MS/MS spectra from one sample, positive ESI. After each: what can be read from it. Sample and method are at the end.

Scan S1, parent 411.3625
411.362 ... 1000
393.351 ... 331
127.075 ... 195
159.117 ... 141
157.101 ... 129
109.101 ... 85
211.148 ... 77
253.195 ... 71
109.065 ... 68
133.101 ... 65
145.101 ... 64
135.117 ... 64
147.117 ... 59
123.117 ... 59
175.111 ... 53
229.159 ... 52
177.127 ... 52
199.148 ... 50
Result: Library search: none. No formula scored well. Fragments with one fitting formula: 159.117 C12H15+, 157.101 C12H13+, 147.117 C11H15+, 145.101 C11H13+, 135.117 C10H15+, 133.101 C10H13+, 127.075 C7H11O2+, 123.117 C9H15+, 109.101 C8H13+, 109.065 C7H9O+. It comes off at 7.9 min.

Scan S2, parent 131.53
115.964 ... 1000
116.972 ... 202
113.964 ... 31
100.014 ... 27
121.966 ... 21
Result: Likely inorganic or metal-containing ion. Confidence 0.80. It comes off at 8.0 min.

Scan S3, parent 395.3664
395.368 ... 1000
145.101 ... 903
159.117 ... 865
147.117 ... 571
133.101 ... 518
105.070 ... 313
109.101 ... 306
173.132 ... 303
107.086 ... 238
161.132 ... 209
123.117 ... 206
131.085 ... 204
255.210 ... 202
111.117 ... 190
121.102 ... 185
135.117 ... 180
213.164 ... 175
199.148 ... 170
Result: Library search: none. No formula scored well. Fragments with one fitting formula: 173.132 C13H17+, 161.132 C12H17+, 159.117 C12H15+, 147.117 C11H15+, 145.101 C11H13+, 135.117 C10H15+, 133.101 C10H13+, 131.085 C10H11+, 123.117 C9H15+, 111.117 C8H15+, 109.101 C8H13+, 107.086 C8H11+, 105.070 C8H9+. It comes off at 8.2 min.

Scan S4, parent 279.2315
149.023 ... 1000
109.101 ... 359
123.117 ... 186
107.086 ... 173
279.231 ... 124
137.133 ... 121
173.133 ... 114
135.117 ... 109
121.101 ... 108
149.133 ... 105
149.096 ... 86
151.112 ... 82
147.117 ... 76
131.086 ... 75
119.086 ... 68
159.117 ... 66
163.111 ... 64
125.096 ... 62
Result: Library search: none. No formula scored well. Fragments with one fitting formula: 163.111 C11H15O+, 151.112 C10H15O+, 149.133 C11H17+, 149.096 C10H13O+, 147.117 C11H15+, 137.133 C10H17+, 135.117 C10H15+, 125.096 C8H13O+, 123.117 C9H15+, 119.086 C9H11+, 109.101 C8H13+, 107.086 C8H11+. It comes off at 8.1 min.

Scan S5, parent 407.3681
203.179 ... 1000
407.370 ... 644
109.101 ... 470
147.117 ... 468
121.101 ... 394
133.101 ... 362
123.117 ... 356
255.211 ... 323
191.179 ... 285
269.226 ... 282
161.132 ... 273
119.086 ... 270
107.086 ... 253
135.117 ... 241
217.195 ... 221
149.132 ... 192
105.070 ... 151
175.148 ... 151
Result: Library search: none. No formula scored well. Fragments with one fitting formula: 161.132 C12H17+, 149.132 C11H17+, 147.117 C11H15+, 135.117 C10H15+, 133.101 C10H13+, 123.117 C9H15+, 119.086 C9H11+, 109.101 C8H13+, 107.086 C8H11+, 105.070 C8H9+. It comes off at 8.0 min.

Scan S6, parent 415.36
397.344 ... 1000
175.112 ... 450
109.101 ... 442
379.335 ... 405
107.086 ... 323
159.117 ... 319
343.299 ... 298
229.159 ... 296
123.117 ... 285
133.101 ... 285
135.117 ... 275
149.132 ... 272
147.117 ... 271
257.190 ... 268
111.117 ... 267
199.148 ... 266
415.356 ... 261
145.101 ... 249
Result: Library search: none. No formula scored well. Fragments with one fitting formula: 159.117 C12H15+, 149.132 C11H17+, 147.117 C11H15+, 145.101 C11H13+, 135.117 C10H15+, 133.101 C10H13+, 123.117 C9H15+, 111.117 C8H15+, 109.101 C8H13+, 107.086 C8H11+. It comes off at 7.8 min.

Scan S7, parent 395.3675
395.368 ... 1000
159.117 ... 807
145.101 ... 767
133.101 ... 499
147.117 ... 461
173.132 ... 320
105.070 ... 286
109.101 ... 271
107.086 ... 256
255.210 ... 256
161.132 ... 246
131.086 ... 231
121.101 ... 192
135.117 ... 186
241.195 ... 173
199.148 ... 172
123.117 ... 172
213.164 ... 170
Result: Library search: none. No formula scored well. Fragments with one fitting formula: 173.132 C13H17+, 161.132 C12H17+, 159.117 C12H15+, 147.117 C11H15+, 145.101 C11H13+, 135.117 C10H15+, 133.101 C10H13+, 131.086 C10H11+, 123.117 C9H15+, 109.101 C8H13+, 107.086 C8H11+, 105.070 C8H9+. It comes off at 8.1 min.

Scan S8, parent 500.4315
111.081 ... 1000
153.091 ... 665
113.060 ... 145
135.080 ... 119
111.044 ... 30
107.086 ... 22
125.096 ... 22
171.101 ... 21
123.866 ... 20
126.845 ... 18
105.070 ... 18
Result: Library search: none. No formula scored well. Fragments with one fitting formula: 135.080 C9H11O+, 113.060 C6H9O2+, 111.081 C7H11O+. It comes off at 8.1 min.

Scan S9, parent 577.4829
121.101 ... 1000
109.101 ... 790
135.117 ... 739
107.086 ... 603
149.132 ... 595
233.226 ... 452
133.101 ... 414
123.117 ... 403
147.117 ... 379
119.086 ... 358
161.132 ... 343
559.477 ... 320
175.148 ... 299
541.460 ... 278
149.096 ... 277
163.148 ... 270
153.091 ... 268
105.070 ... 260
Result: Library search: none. No formula scored well. Fragments with one fitting formula: 163.148 C12H19+, 161.132 C12H17+, 149.132 C11H17+, 149.096 C10H13O+, 147.117 C11H15+, 135.117 C10H15+, 133.101 C10H13+, 123.117 C9H15+, 119.086 C9H11+, 109.101 C8H13+, 107.086 C8H11+, 105.070 C8H9+. It comes off at 7.8 min.

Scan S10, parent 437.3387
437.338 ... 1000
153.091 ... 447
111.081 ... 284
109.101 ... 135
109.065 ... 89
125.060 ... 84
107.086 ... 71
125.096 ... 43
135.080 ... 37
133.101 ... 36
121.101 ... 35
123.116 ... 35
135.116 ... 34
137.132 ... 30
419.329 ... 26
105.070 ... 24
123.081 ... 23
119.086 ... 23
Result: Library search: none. No formula scored well. Fragments with one fitting formula: 137.132 C10H17+, 135.116 C10H15+, 135.080 C9H11O+, 133.101 C10H13+, 125.096 C8H13O+, 125.060 C7H9O2+, 123.116 C9H15+, 119.086 C9H11+, 111.081 C7H11O+, 109.101 C8H13+, 109.065 C7H9O+, 107.086 C8H11+. It comes off at 7.9 min.

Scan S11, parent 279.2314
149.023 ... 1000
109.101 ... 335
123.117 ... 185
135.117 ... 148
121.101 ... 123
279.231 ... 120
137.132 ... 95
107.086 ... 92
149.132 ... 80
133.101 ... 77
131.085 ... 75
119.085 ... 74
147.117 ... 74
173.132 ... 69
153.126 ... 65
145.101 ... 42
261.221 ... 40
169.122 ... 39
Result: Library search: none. No formula scored well. Fragments with one fitting formula: 149.132 C11H17+, 147.117 C11H15+, 137.132 C10H17+, 135.117 C10H15+, 133.101 C10H13+, 123.117 C9H15+, 119.085 C9H11+, 109.101 C8H13+, 107.086 C8H11+. It comes off at 7.9 min.

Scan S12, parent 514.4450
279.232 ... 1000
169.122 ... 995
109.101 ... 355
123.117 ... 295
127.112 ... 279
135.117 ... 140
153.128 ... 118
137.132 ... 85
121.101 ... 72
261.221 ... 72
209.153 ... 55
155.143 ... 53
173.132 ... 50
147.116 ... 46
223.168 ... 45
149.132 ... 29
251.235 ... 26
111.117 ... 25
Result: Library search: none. No formula scored well. Fragments with one fitting formula: 169.122 C10H17O2+, 155.143 C10H19O+, 153.128 C10H17O+, 137.132 C10H17+, 135.117 C10H15+, 127.112 C8H15O+, 123.117 C9H15+, 109.101 C8H13+. It comes off at 7.9 min.

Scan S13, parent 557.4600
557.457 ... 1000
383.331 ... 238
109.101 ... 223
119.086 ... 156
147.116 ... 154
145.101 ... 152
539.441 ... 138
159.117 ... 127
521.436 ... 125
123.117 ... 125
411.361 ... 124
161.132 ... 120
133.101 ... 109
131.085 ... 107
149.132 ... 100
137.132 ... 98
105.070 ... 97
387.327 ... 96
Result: Tentative composition C32H62NO6+. What was isolated is the M+1 isotope of that ion. Confidence 0.78. It comes off at 7.9 min.

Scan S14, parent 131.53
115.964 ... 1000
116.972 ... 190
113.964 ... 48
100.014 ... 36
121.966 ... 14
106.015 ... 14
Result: Likely inorganic or metal-containing ion. Confidence 0.80. It comes off at 7.9 min.

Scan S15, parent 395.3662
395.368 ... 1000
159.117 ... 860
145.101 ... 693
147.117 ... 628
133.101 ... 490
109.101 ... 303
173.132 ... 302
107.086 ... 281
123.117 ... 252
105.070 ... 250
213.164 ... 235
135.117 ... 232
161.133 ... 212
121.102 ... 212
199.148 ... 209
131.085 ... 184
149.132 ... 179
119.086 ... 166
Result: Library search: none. No formula scored well. Fragments with one fitting formula: 173.132 C13H17+, 161.133 C12H17+, 159.117 C12H15+, 149.132 C11H17+, 147.117 C11H15+, 145.101 C11H13+, 135.117 C10H15+, 133.101 C10H13+, 131.085 C10H11+, 123.117 C9H15+, 119.086 C9H11+, 109.101 C8H13+, 107.086 C8H11+, 105.070 C8H9+. It comes off at 7.8 min.

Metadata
The study covers: Homo sapiens, Felis catus
Instrument: qExactive
Method: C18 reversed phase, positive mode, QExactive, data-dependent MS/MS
Extract: 70% methanol swab extract
Data set: Fermentation Festival Samples GNPS
Tags: Fermentation
